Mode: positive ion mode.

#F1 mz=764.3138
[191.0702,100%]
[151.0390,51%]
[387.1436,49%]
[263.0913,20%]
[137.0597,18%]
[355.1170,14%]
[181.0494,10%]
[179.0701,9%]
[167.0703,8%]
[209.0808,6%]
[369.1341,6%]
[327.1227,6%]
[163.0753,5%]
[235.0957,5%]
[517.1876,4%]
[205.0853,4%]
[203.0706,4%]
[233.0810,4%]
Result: Tentatively COc1cc(C2OC(c3cc(OC)c(OC(CO)C(O)c4ccc(OC5OC(CO)C(O)C(O)C5O)c(OC)c4)c(OC)c3)C3COCC23)ccc1O or a related isomer (C37H46O16, [M+NH4]+). Likely class: Lignan glycosides. (p = 0.52). Elutes at 5.1 min.
Fragment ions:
- 137.0597 C8H9O2+
- 151.0390 C8H7O3+
- 163.0753 C10H11O2+
- 167.0703 C9H11O3+
- 179.0701 C10H11O3+
- 181.0494 C9H9O4+
- 191.0702 C11H11O3+
- 203.0706 C12H11O3+
- 205.0853 C12H13O3+
- 209.0808 C11H13O4+
- 235.0957 C13H15O4+
- 263.0913 C14H15O5+
- 327.1227 C19H19O5+
- 355.1170 C20H19O6+
- 369.1341 C21H21O6+
- 387.1436 C21H23O7+

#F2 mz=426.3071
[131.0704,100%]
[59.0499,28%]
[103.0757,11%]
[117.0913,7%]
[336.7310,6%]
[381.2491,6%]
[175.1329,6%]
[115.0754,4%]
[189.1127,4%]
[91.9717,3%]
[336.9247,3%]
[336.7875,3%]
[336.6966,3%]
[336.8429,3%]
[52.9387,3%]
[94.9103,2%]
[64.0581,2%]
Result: Best ion formula, uncertain: C20H44NO8+. (p = 0.67). Elutes at 5.8 min.
Fragment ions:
- 59.0499 C3H7O+
- 103.0757 C5H11O2+
- 117.0913 C6H13O2+
- 131.0704 C6H11O3+
- 175.1329 C9H19O3+
- 381.2491 C18H37O8+ loss of C2H7N

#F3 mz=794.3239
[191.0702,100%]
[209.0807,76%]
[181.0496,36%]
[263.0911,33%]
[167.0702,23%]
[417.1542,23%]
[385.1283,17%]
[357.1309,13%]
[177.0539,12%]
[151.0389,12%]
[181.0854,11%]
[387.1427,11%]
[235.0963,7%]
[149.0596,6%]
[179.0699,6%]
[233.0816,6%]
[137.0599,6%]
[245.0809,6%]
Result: Tentatively COc1cc(C(O)C(CO)Oc2c(OC)cc(C3OC(c4cc(OC)c(O)c(OC)c4)C4COCC34)cc2OC)ccc1OC1OC(CO)C(O)C(O)C1O or a related isomer (C38H48O17, [M+NH4]+). Likely class: Lignan glycosides. (p = 0.52). Elutes at 5.0 min.
Fragment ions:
- 137.0599 C8H9O2+
- 149.0596 C9H9O2+
- 151.0389 C8H7O3+
- 167.0702 C9H11O3+
- 177.0539 C10H9O3+
- 179.0699 C10H11O3+
- 181.0496 C9H9O4+
- 181.0854 C10H13O3+
- 191.0702 C11H11O3+
- 209.0807 C11H13O4+
- 233.0816 C13H13O4+
- 235.0963 C13H15O4+
- 245.0809 C14H13O4+
- 263.0911 C14H15O5+
- 385.1283 C21H21O7+
- 417.1542 C22H25O8+

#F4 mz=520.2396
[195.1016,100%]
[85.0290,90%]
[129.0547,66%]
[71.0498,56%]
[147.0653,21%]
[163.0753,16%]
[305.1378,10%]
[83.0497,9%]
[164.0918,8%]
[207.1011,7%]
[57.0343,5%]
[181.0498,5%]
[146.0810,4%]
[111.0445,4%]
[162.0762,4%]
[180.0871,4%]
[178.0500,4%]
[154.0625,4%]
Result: Tentatively C=CCc1cc(OC)c(OC2OC(COC3OC(C)C(O)C(O)C3O)C(O)C(O)C2O)c(OC)c1 or a related isomer (C23H34O12, [M+NH4]+). Likely class: Organooxygen compounds. (p = 0.52). Elutes at 4.8 min.
Structure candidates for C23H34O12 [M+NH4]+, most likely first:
- C=CCc1cc(OC)c(OC2OC(COC3OC(C)C(O)C(O)C3O)C(O)C(O)C2O)c(OC)c1 0.38
- not listed 0.62
Fragment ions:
- 57.0343 C3H5O+
- 71.0498 C4H7O+
- 83.0497 C5H7O+
- 85.0290 C4H5O2+
- 111.0445 C6H7O2+
- 129.0547 C6H9O3+
- 147.0653 C6H11O4+
- 162.0762 C6H12NO4+
- 163.0753 C10H11O2+
- 164.0918 C6H14NO4+
- 180.0871 C6H14NO5+
- 181.0498 C9H9O4+
- 195.1016 C11H15O3+
- 207.1011 C12H15O3+

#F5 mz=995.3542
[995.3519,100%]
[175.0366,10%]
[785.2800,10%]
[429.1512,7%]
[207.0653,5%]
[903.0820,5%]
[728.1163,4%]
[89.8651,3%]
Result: C48H60NaO21+; most likely C48H60O21 as [M+Na]+. No structure assigned. A better scan would help confirm this. (p = 0.78). Elutes at 5.2 min.
Fragment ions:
- 175.0366 C8H8NaO3+
- 207.0653 C11H11O4+
- 429.1512 C21H26NaO8+
- 785.2800 C41H46NaO14+
- 995.3519 C48H60NaO21+ precursor

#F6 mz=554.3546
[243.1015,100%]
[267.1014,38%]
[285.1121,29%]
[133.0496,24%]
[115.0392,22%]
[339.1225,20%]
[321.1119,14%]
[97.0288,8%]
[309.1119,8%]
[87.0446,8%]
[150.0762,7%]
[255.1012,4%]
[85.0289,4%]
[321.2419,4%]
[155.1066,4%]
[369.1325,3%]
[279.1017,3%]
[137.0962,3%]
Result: Small ions: 150.0762 C5H12NO4+, 133.0496 C5H9O4+, 115.0392 C5H7O3+, 97.0288 C5H5O2+, 87.0446 C4H7O2+. Elutes at 4.9 min.

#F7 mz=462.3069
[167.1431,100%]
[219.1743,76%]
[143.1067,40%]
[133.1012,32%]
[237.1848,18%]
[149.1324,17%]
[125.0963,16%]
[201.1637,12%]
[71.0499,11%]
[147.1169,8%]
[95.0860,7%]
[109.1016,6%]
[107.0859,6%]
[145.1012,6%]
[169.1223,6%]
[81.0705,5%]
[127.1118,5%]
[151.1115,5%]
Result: C23H44NO8+; most likely C23H40O8 as [M+NH4]+. No structure assigned. (p = 0.81). Elutes at 5.2 min.
Fragment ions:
- 71.0499 C4H7O+
- 81.0705 C6H9+
- 95.0860 C7H11+
- 107.0859 C8H11+
- 109.1016 C8H13+
- 125.0963 C8H13O+
- 127.1118 C8H15O+
- 133.1012 C10H13+
- 143.1067 C8H15O2+
- 145.1012 C11H13+
- 147.1169 C11H15+
- 149.1324 C11H17+
- 151.1115 C10H15O+
- 167.1431 C11H19O+
- 169.1223 C10H17O2+
- 201.1637 C15H21+
- 219.1743 C15H23O+
- 237.1848 C15H25O2+

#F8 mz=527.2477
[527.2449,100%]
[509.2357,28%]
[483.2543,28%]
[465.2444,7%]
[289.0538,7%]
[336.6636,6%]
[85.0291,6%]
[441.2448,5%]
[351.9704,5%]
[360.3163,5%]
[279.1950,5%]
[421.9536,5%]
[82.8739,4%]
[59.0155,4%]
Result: Best ion formula, uncertain: C24H40NaO11+. A better scan would help confirm this. Elutes at 5.4 min.

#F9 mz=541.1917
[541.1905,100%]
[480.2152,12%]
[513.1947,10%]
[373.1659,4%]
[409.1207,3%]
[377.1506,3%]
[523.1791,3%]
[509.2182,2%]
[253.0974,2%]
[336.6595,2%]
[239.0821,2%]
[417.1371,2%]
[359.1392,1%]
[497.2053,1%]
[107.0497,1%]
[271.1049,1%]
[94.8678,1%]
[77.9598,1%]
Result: Small ions: 107.0497 C7H7O+. Elutes at 5.3 min.

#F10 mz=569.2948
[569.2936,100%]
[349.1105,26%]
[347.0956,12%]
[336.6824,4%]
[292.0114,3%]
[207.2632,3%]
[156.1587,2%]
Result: Best ion formula, uncertain: C29H45O11+. A better scan would help confirm this. Elutes at 5.5 min.

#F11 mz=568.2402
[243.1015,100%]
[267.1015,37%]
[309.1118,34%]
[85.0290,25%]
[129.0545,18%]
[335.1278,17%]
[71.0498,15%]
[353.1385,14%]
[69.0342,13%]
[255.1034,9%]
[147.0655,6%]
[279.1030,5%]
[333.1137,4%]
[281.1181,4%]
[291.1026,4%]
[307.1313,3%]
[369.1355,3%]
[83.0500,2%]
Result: Tentatively COc1cc(C=Cc2ccc(O)cc2)cc(OC2OC(COC3OC(C)C(O)C(O)C3O)C(O)C(O)C2O)c1 or a related isomer (C27H34O12, [M+NH4]+). Likely class: Stilbenes. (p = 0.52). Elutes at 5.3 min.
Fragment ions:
- 69.0342 C4H5O+
- 71.0498 C4H7O+
- 85.0290 C4H5O2+
- 129.0545 C6H9O3+
- 147.0655 C6H11O4+
- 243.1015 C15H15O3+
- 267.1015 C17H15O3+
- 281.1181 C18H17O3+
- 309.1118 C19H17O4+

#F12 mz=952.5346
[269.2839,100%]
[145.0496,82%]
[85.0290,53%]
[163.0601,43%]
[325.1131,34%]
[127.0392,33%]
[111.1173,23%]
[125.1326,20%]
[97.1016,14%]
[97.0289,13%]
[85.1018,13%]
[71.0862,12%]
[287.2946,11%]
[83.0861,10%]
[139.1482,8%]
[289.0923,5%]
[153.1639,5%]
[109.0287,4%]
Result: Small ions: 163.0601 C6H11O5+, 145.0496 C6H9O4+, 139.1482 C10H19+, 127.0392 C6H7O3+, 125.1326 C9H17+, 111.1173 C8H15+, 97.1016 C7H13+, 97.0289 C5H5O2+, 85.0290 C4H5O2+. Often a marker: 163.0601 (hexose oxonium); isomers are possible. Elutes at 5.5 min.

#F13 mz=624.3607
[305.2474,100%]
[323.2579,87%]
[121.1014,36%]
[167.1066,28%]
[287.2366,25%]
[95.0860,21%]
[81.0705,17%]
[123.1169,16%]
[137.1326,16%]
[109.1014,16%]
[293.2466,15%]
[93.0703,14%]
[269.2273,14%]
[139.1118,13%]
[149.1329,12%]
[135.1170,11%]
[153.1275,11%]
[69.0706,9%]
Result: Best ion formula, uncertain: C29H54NO13+. This ion alone may not settle the call. (p = 0.58). Elutes at 5.6 min.
Fragment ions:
- 69.0706 C5H9+
- 81.0705 C6H9+
- 93.0703 C7H9+
- 95.0860 C7H11+
- 109.1014 C8H13+
- 121.1014 C9H13+
- 123.1169 C9H15+
- 135.1170 C10H15+
- 137.1326 C10H17+
- 139.1118 C9H15O+
- 149.1329 C11H17+
- 153.1275 C10H17O+
- 167.1066 C10H15O2+
- 269.2273 C20H29+
- 287.2366 C20H31O+
- 305.2474 C20H33O2+
- 323.2579 C20H35O3+

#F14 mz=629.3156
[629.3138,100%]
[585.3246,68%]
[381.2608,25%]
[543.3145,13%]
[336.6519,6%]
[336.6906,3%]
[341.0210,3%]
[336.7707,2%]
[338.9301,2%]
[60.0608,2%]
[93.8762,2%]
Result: Best ion formula, uncertain: C29H50NaO13+. A better scan would help confirm this. (p = 0.72). Elutes at 5.6 min.
Fragment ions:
- 381.2608 C20H38NaO5+
- 543.3145 C26H48NaO10+ loss of C3H2O3
- 585.3246 C28H50NaO11+ loss of CO2
- 629.3138 C29H50NaO13+ precursor

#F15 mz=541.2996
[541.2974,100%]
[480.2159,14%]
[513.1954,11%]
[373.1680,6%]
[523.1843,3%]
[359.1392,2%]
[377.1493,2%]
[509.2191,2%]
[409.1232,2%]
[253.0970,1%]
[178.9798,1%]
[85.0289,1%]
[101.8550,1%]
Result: Best ion formula, uncertain: C26H46NaO10+. This ion alone may not settle the call. Elutes at 5.3 min.

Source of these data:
Species named by the depositors: Viridiplantae
Instrument: Orbitrap Fusion
Material: leaf
Setting: botanical garden, adult live plants
Study: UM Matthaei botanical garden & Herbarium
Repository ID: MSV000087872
